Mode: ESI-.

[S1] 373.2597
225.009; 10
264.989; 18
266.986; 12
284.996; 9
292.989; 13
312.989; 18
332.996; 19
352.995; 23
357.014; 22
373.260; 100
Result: No formula scored well. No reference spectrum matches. The spectrum may be mixed. Retention time: 389 s. Collision energy 40.

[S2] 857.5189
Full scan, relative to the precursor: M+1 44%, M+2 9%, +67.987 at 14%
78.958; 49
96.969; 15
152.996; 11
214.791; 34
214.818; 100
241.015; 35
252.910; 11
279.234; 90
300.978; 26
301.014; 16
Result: Ion formula probably C45H78O13P-. Retention time: 389 s. Collision energy 40.

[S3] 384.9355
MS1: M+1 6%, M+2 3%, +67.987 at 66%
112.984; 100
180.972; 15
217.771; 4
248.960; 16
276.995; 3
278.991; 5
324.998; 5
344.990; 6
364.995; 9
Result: Likely salt cluster ion: C6O6F9Na2-. Confidence 0.96. Retention time: 389 s. Collision energy 40.

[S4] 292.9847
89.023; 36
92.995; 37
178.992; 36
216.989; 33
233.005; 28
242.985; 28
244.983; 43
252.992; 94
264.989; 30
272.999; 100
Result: No formula scored well. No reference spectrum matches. The spectrum may be mixed. Retention time: 389 s. Collision energy 40.

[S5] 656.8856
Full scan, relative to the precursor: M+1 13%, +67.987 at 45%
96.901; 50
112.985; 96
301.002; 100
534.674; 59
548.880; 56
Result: Reads as inorganic or metal-containing ion. Confidence 0.65. Retention time: 389 s. Collision energy 40.

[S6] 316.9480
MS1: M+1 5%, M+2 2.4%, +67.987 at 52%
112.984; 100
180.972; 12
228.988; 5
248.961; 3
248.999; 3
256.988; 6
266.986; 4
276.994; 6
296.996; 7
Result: Likely salt cluster ion: C5HO6F6Na2-. Confidence 0.86. Retention time: 390 s. Collision energy 40.

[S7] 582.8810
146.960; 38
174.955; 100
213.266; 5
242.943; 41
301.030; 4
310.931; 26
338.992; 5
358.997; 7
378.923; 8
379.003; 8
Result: Reads as inorganic or metal-containing ion. Confidence 0.80. The spectrum may be mixed. Retention time: 390 s. Collision energy 40.

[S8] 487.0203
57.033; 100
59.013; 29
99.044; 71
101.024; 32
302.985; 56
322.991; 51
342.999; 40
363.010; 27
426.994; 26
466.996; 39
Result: No formula scored well. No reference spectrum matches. The spectrum may be mixed. Retention time: 390 s. Collision energy 40.

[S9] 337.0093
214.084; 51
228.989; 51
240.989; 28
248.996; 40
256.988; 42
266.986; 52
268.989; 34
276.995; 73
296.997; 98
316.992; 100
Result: Reads as metal adduct ion. Confidence 0.53. The spectrum may be mixed. Retention time: 390 s. Collision energy 40.

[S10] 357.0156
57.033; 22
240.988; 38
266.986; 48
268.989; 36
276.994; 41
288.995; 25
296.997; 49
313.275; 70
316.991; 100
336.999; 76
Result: No formula scored well. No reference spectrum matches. The spectrum may be mixed. Retention time: 391 s. Collision energy 40.

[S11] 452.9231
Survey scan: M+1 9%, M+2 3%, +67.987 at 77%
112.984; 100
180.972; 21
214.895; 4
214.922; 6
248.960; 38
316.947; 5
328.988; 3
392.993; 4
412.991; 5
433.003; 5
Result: Reads as inorganic or metal-containing ion. Confidence 0.80. Retention time: 391 s. Collision energy 40.

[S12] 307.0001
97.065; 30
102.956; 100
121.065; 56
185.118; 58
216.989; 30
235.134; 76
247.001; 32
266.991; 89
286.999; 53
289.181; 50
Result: No formula scored well. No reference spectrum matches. The spectrum may be mixed. Retention time: 391 s. Collision energy 40.

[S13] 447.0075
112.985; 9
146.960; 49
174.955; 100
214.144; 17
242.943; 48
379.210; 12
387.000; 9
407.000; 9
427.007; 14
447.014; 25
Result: Reads as inorganic or metal-containing ion. Confidence 0.80. The spectrum may be mixed. Retention time: 392 s. Collision energy 40.

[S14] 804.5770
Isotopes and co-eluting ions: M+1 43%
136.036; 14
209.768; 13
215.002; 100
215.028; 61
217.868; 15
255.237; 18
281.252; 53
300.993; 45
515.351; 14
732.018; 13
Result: The ion is C43H83NO10P-. Some main peaks are unassigned, so the spectrum may be mixed. Retention time: 392 s. Collision energy 40.

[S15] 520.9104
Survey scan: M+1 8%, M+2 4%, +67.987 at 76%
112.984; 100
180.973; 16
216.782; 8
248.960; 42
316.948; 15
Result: Reads as inorganic or metal-containing ion. Confidence 0.80. Retention time: 393 s. Collision energy 40.

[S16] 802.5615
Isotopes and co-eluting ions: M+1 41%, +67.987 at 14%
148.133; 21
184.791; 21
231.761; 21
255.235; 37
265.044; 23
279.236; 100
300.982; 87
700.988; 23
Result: Ion formula probably C43H81NO10P-. Retention time: 393 s. Collision energy 40.

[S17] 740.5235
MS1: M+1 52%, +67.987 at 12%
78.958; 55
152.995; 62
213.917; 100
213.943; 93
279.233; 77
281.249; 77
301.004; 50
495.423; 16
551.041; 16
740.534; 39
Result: Ion formula probably C41H75NO8P-. Retention time: 393 s. Collision energy 40.

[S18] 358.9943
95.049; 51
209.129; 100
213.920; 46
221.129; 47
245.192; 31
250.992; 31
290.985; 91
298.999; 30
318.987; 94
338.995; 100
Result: No formula scored well. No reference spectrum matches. The spectrum may be mixed. Retention time: 394 s. Collision energy 40.

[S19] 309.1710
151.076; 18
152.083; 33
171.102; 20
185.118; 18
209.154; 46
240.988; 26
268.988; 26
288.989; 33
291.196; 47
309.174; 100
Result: No formula scored well. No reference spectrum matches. The spectrum may be mixed. Retention time: 394 s. Collision energy 40.

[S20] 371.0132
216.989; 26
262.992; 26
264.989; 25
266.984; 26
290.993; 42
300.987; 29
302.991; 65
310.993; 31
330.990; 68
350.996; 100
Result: No formula scored well. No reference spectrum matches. The spectrum may be mixed. Retention time: 394 s. Collision energy 40.

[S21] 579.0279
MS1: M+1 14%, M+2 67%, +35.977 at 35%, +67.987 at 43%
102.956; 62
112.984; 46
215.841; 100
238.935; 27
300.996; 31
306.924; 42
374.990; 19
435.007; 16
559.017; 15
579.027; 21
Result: Reads as inorganic or metal-containing ion. This scan alone may not settle the call. Confidence 0.78. Retention time: 394 s. Collision energy 40.

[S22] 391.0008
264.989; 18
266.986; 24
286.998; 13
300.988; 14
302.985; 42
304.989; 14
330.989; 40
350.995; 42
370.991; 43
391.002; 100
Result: Reads as metal adduct ion. Confidence 0.57. The spectrum may be mixed. Retention time: 394 s. Collision energy 40.

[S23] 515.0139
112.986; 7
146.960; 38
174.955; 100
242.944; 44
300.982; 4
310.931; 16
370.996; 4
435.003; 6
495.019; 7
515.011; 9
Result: Reads as inorganic or metal-containing ion. Confidence 0.80. The spectrum may be mixed. Retention time: 395 s. Collision energy 40.

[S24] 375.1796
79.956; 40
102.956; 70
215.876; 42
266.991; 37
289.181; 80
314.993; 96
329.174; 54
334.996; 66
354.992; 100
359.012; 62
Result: Ion formula probably C19H28NaO6-. This ion alone may not settle the call. Some main peaks are unassigned, so the spectrum may be mixed. The spectrum may be mixed. Retention time: 395 s. Collision energy 40.

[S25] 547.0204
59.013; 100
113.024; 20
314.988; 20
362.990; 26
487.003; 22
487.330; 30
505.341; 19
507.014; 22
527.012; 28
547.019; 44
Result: No formula scored well. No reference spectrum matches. The spectrum may be mixed. Retention time: 395 s. Collision energy 40.

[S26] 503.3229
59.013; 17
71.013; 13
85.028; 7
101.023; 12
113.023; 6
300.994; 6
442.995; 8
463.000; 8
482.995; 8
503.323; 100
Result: No formula scored well. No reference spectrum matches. The spectrum may be mixed. Retention time: 395 s. Collision energy 40.

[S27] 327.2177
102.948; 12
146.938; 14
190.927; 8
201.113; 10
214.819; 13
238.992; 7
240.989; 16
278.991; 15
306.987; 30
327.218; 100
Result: No formula scored well. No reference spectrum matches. The spectrum may be mixed. Retention time: 395 s. Collision energy 40.

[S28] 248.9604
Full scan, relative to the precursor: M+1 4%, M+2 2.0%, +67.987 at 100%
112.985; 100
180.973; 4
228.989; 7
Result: Likely salt cluster ion: C4O4F6Na-. Confidence 0.97. Retention time: 396 s. Collision energy 40.

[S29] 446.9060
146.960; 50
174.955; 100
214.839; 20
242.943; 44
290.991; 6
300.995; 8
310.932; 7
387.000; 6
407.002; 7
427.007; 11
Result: Reads as inorganic or metal-containing ion. Confidence 0.80. The spectrum may be mixed. Retention time: 396 s. Collision energy 40.

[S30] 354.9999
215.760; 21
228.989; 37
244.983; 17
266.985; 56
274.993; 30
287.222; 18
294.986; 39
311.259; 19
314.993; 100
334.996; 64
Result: No formula scored well. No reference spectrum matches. The spectrum may be mixed. Retention time: 397 s. Collision energy 40.

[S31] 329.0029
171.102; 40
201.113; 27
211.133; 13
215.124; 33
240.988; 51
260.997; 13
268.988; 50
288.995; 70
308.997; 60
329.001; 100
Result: No formula scored well. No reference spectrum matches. The spectrum may be mixed. Retention time: 397 s. Collision energy 40.

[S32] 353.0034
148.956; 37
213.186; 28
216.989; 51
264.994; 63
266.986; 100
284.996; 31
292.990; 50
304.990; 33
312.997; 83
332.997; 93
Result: No formula scored well. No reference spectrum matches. The spectrum may be mixed. Retention time: 397 s. Collision energy 40.

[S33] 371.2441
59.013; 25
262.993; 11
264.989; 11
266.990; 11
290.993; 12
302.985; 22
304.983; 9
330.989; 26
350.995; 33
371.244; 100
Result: No formula scored well. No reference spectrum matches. The spectrum may be mixed. Retention time: 397 s. Collision energy 40.

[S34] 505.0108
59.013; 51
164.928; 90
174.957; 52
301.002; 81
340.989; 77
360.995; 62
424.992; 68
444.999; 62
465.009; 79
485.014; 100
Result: No formula scored well. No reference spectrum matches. The spectrum may be mixed. Retention time: 398 s. Collision energy 40.

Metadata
Sample origin: Triticum aestivum
Mass spectrometer: Thermo Q Exactive HF-X Orbitrap
Material: grain
Strain: Zhengmai 7698
Extract: 80% methanol
Method: negative polarity, C18
Sample metadata: cultivar: ZM7698; sample source: wheat grains
Study: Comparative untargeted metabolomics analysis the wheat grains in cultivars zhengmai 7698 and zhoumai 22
